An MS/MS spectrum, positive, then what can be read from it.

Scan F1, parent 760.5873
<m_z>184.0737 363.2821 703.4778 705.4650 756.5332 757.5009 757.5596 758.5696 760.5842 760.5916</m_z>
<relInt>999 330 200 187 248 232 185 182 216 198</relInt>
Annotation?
Likely the lipid PC 34:1 (C42H82NO8P, [M+H]+). Elutes at 2718 s.

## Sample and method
Sample origin: Mus musculus
Acquired on: maXis
Study design: Mass spectrometry of mouse samples from a maternal immune stimulation model of autism. Samples cover feces, intestine, cecum, brain and serum, plus plant feed and control runs.
Material: feces
Dataset: Autism MIA mouse model 20140808
